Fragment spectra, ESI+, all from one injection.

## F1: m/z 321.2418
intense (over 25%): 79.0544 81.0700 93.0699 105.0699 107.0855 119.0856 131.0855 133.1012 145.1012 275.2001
A weak lead: FA 18:4;O ethyl ester, C20H32O3, [M+H]+. Retention time: 566 s.
Peak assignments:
275.2001 C18H27O2+
145.1012 C11H13+
133.1012 C10H13+
131.0855 C10H11+
119.0856 C9H11+
107.0855 C8H11+
105.0699 C8H9+
93.0699 C7H9+
81.0700 C6H9+
79.0544 C6H7+

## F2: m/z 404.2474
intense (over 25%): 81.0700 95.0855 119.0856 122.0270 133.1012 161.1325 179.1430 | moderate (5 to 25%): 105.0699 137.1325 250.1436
C20H38NO5S+; most likely C20H37NO5S as [M+H]+. No structure assigned. Retention time: 567 s.
Peak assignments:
179.1430 C12H19O+
161.1325 C12H17+
137.1325 C10H17+
133.1012 C10H13+
122.0270 C3H8NO2S+
119.0856 C9H11+
105.0699 C8H9+
95.0855 C7H11+
81.0700 C6H9+

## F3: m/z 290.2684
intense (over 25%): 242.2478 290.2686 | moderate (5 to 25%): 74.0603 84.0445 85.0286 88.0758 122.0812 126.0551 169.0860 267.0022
Tentative composition C16H36NO3+. Retention time: 569 s.
Peak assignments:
290.2686 C16H36NO3+ precursor
242.2478 C15H32NO+
122.0812 C4H12NO3+
88.0758 C4H10NO+
85.0286 C4H5O2+
84.0445 C4H6NO+
74.0603 C3H8NO+

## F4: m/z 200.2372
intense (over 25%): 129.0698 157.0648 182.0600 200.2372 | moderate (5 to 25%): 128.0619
Tentative composition C13H30N+. Some main peaks are unassigned, so the spectrum may be mixed. Retention time: 573 s.

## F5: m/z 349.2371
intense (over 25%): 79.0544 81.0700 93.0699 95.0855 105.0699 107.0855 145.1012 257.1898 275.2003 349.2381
A weak lead: MG 18:4;O, C21H34O5, [M+H-H2O]+. Retention time: 574 s.
Peak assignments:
349.2381 C21H33O4+ precursor
275.2003 C18H27O2+
257.1898 C18H25O+
145.1012 C11H13+
107.0855 C8H11+
105.0699 C8H9+
95.0855 C7H11+
93.0699 C7H9+
81.0700 C6H9+
79.0544 C6H7+

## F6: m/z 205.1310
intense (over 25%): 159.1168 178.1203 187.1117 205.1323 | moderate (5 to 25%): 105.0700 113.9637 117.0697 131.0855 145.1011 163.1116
Tentative composition C10H18N2NaO+. Retention time: 575 s.

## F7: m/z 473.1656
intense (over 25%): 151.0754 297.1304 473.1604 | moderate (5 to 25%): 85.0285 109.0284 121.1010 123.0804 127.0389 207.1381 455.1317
Low-mass fragments fit 127.0389 C6H7O3+, 123.0804 C8H11O+, 121.1010 C9H13+, 109.0284 C6H5O2+, 85.0285 C4H5O2+. Retention time: 581 s.

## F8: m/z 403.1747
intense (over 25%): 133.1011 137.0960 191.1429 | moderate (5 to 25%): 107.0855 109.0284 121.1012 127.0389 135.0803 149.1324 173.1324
C22H27O7+; most likely C22H26O7 as [M+H]+. No structure assigned. Retention time: 584 s.
Peak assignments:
191.1429 C13H19O+
173.1324 C13H17+
149.1324 C11H17+
137.0960 C9H13O+
135.0803 C9H11O+
133.1011 C10H13+
127.0389 C6H7O3+
121.1012 C9H13+
109.0284 C6H5O2+
107.0855 C8H11+

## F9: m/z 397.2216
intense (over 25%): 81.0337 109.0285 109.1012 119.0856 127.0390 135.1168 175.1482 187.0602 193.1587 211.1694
C21H33O7+; most likely C21H32O7 as [M+H]+. No structure assigned. Retention time: 586 s.
Peak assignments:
211.1694 C13H23O2+
193.1587 C13H21O+
187.0602 C8H11O5+
175.1482 C13H19+
135.1168 C10H15+
127.0390 C6H7O3+
119.0856 C9H11+
109.1012 C8H13+
109.0285 C6H5O2+
81.0337 C5H5O+

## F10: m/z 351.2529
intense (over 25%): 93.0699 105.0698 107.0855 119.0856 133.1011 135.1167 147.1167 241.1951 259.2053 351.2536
C21H35O4+; most likely C21H34O4 as [M+H]+. No structure assigned. Retention time: 591 s.
Peak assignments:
351.2536 C21H35O4+ precursor
259.2053 C18H27O+
241.1951 C18H25+
147.1167 C11H15+
135.1167 C10H15+
133.1011 C10H13+
119.0856 C9H11+
107.0855 C8H11+
105.0698 C8H9+
93.0699 C7H9+

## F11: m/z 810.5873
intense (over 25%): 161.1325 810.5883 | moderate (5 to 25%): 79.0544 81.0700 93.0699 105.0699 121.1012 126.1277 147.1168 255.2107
Low-mass fragments fit 161.1325 C12H17+, 147.1168 C11H15+, 126.1277 C8H16N+, 121.1012 C9H13+, 105.0699 C8H9+, 93.0699 C7H9+, 81.0700 C6H9+, 79.0544 C6H7+. Retention time: 599 s.

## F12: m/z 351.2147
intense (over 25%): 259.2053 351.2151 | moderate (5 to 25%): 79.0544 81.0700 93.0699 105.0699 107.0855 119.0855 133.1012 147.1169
Tentative composition C20H31O5+. This scan alone may not settle the call. Retention time: 600 s.
Peak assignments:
351.2151 C20H31O5+ precursor
259.2053 C18H27O+
147.1169 C11H15+
133.1012 C10H13+
119.0855 C9H11+
107.0855 C8H11+
105.0699 C8H9+
93.0699 C7H9+
81.0700 C6H9+
79.0544 C6H7+

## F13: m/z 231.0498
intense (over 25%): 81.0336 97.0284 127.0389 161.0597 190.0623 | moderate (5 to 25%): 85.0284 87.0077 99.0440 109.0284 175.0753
Tentative composition C9H11O7+. Retention time: 602 s.

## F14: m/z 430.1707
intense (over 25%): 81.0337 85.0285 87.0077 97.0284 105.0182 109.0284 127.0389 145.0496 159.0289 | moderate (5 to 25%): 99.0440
Tentatively C=CCc1ccc(OC2OC(COC(=O)CC(=O)O)C(O)C(O)C2O)c(OC)c1 or a related isomer (C19H24O10, [M+NH4]+). Retention time: 602 s.
Chance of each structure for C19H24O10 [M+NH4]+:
C=CCc1ccc(OC2OC(COC(=O)CC(=O)O)C(O)C(O)C2O)c(OC)c1 26%
something else 74%
Peak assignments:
159.0289 C6H7O5+
145.0496 C6H9O4+
127.0389 C6H7O3+
109.0284 C6H5O2+
105.0182 C3H5O4+
99.0440 C5H7O2+
97.0284 C5H5O2+
87.0077 C3H3O3+
85.0285 C4H5O2+
81.0337 C5H5O+

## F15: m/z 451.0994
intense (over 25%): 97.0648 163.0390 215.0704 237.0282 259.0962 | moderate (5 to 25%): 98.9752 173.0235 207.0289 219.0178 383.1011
C19H24KO10+; most likely C19H24O10 as [M+K]+. No structure assigned. This ion alone may not settle the call. Retention time: 602 s.
Peak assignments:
259.0962 C15H15O4+
215.0704 C13H11O3+
207.0289 C10H7O5+
163.0390 C9H7O3+
97.0648 C6H9O+

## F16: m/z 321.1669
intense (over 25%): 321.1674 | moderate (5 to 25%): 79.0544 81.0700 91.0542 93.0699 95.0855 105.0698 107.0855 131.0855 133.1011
C16H26NaO5+; most likely C16H26O5 as [M+Na]+. No structure assigned. Retention time: 603 s.
Peak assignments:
321.1674 C16H26NaO5+ precursor
133.1011 C10H13+
131.0855 C10H11+
107.0855 C8H11+
105.0698 C8H9+
95.0855 C7H11+
93.0699 C7H9+
91.0542 C7H7+
81.0700 C6H9+
79.0544 C6H7+

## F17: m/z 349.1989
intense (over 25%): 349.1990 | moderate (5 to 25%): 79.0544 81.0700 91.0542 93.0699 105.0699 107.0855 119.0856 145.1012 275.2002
Tentative composition C18H30NaO5+. This scan alone may not settle the call. Retention time: 607 s.
Peak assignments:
349.1990 C18H30NaO5+ precursor
275.2002 C18H27O2+
145.1012 C11H13+
119.0856 C9H11+
107.0855 C8H11+
105.0699 C8H9+
93.0699 C7H9+
91.0542 C7H7+
81.0700 C6H9+
79.0544 C6H7+

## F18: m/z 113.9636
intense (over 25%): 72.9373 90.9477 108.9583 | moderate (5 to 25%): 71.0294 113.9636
Reads as iron adduct ion (FeC2H4NO+). Retention time: 609 s.

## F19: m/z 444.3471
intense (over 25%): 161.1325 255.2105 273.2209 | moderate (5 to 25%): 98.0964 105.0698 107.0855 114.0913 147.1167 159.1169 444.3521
Tentatively CC1CCC2(OC3CC4C5CCC6CC(O)CCC6(C)C5CCC4(C)C3C2C)N(C=O)C1 or a related isomer (C28H45NO3, [M+H]+). Retention time: 613 s.
Chance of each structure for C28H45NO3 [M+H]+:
CC1CCC2(OC3CC4C5CCC6CC(O)CCC6(C)C5CCC4(C)C3C2C)N(C=O)C1 30%
CC1CCC2(NC1)OC1CC3C4CCC5CC(OC=O)CCC5(C)C4CCC3(C)C1C2C (in silico) 5%
something else 65%
Peak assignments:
444.3521 C28H46NO3+ precursor
273.2209 C19H29O+
255.2105 C19H27+
161.1325 C12H17+
159.1169 C12H15+
147.1167 C11H15+
114.0913 C6H12NO+
107.0855 C8H11+
105.0698 C8H9+
98.0964 C6H12N+

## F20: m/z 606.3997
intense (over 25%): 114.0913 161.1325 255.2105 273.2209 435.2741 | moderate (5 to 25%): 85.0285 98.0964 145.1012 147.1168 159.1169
C34H56NO8+; most likely C34H55NO8 as [M+H]+. No structure assigned. Retention time: 613 s.
Chance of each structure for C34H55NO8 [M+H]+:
CC1CCC2(OC3CC4C5CCC6CC(OC7OC(CO)C(O)C(O)C7O)CCC6(C)C5CCC4(C)C3C2C)N(C=O)C1 (in silico) 12%
CC(CCC1(C#N)OC2CC3C4CCC5CC(O)CCC5(C)C4CCC3(C)C2C1C)COC1OC(CO)C(O)C(O)C1O 9%
CC1CCC2(OC3CC4C5CCC6CC(O)CCC6(C)C5CCC4(C)C3C2C)C(=NC2OC(CO)C(O)C(O)C2O)OC1 4%
something else 75%
Peak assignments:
435.2741 C25H39O6+
273.2209 C19H29O+
255.2105 C19H27+
161.1325 C12H17+
159.1169 C12H15+
147.1168 C11H15+
145.1012 C11H13+
114.0913 C6H12NO+
98.0964 C6H12N+
85.0285 C4H5O2+

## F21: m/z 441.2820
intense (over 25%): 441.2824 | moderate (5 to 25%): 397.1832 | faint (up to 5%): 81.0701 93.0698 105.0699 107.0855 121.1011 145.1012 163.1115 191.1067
Low-mass fragments fit 163.1115 C11H15O+, 145.1012 C11H13+, 121.1011 C9H13+, 107.0855 C8H11+, 105.0699 C8H9+, 93.0698 C7H9+, 81.0701 C6H9+. Retention time: 615 s.

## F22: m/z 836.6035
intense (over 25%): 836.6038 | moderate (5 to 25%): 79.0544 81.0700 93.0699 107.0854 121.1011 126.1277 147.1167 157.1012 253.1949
Low-mass fragments fit 157.1012 C12H13+, 147.1167 C11H15+, 126.1277 C8H16N+, 121.1011 C9H13+, 107.0854 C8H11+, 93.0699 C7H9+, 81.0700 C6H9+, 79.0544 C6H7+. Retention time: 615 s.

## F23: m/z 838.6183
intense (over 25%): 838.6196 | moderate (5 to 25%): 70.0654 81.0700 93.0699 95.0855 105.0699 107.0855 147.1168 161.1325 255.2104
Low-mass fragments fit 161.1325 C12H17+, 147.1168 C11H15+, 107.0855 C8H11+, 105.0699 C8H9+, 95.0855 C7H11+, 93.0699 C7H9+, 81.0700 C6H9+, 70.0654 C4H8N+. Retention time: 618 s.

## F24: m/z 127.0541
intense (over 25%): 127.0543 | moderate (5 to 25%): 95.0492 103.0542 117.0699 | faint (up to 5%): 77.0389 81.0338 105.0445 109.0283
Tentative composition C10H7+. Retention time: 619 s.

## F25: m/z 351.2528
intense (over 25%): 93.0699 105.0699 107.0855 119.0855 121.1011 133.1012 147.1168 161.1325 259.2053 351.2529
Probably MG 18:4, C21H34O4, as [M+H]+. Retention time: 619 s.
Peak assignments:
351.2529 C21H35O4+ precursor
259.2053 C18H27O+
161.1325 C12H17+
147.1168 C11H15+
133.1012 C10H13+
121.1011 C9H13+
119.0855 C9H11+
107.0855 C8H11+
105.0699 C8H9+
93.0699 C7H9+

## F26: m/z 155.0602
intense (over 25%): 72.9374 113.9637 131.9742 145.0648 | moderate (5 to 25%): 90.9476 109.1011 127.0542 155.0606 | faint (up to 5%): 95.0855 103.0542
Low-mass fragments fit 127.0542 C10H7+. Retention time: 620 s.

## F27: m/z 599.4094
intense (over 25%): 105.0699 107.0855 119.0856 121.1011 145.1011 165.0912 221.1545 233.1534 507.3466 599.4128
Tentative composition C40H55O4+. Retention time: 620 s.
Peak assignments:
599.4128 C40H55O4+ precursor
507.3466 C33H47O4+
233.1534 C15H21O2+
221.1545 C14H21O2+
165.0912 C10H13O2+
145.1011 C11H13+
121.1011 C9H13+
119.0856 C9H11+
107.0855 C8H11+
105.0699 C8H9+

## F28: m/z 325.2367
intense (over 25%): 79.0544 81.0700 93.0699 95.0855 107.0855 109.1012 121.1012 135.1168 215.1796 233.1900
Probably MG 16:3, C19H32O4, as [M+H]+. Retention time: 623 s.
Peak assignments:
233.1900 C16H25O+
215.1796 C16H23+
135.1168 C10H15+
121.1012 C9H13+
109.1012 C8H13+
107.0855 C8H11+
95.0855 C7H11+
93.0699 C7H9+
81.0700 C6H9+
79.0544 C6H7+

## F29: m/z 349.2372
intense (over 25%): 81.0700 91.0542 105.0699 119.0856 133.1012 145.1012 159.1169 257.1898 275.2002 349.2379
A weak lead: MG 18:4;O, C21H34O5, [M+H-H2O]+. Retention time: 624 s.
Peak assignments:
349.2379 C21H33O4+ precursor
275.2002 C18H27O2+
257.1898 C18H25O+
159.1169 C12H15+
145.1012 C11H13+
133.1012 C10H13+
119.0856 C9H11+
105.0699 C8H9+
91.0542 C7H7+
81.0700 C6H9+

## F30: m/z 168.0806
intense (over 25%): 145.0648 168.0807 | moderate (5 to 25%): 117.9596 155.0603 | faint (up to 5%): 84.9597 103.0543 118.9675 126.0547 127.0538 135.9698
Tentative composition C12H10N+. This ion alone may not settle the call. Retention time: 627 s.

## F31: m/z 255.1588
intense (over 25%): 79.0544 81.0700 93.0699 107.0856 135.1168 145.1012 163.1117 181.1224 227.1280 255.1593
C14H23O4+; most likely C14H22O4 as [M+H]+. No structure assigned. Retention time: 630 s.
Peak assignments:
255.1593 C14H23O4+ precursor
227.1280 C12H19O4+
181.1224 C11H17O2+
163.1117 C11H15O+
145.1012 C11H13+
135.1168 C10H15+
107.0856 C8H11+
93.0699 C7H9+
81.0700 C6H9+
79.0544 C6H7+

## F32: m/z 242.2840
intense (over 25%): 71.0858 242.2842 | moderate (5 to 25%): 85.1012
The ion is C16H36N+. Class: Organonitrogen compounds. Retention time: 633 s.
Peak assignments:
242.2842 C16H36N+ precursor
85.1012 C6H13+
71.0858 C5H11+

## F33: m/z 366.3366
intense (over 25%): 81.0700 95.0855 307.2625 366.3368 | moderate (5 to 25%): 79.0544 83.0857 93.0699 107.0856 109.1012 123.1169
A weak lead: FA 18:2 ester of choline, C23H44NO2, [M]+. Retention time: 641 s.
Peak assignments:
366.3368 C23H44NO2+ precursor
307.2625 C20H35O2+
123.1169 C9H15+
109.1012 C8H13+
107.0856 C8H11+
95.0855 C7H11+
93.0699 C7H9+
83.0857 C6H11+
81.0700 C6H9+
79.0544 C6H7+

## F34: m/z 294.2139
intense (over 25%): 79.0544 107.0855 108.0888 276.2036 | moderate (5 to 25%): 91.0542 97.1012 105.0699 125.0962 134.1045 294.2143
The ion is C18H29O3+. What was isolated is the M+1 isotope of that ion. Retention time: 645 s.

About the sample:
Organism or sample type: Solanum lycopersicum
Acquired on: Q Exactive
Material: Leaves
Extract: methanol-water (1:1)
Method: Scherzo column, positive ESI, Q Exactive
Dataset: Tomato Endophyte Positive Mode
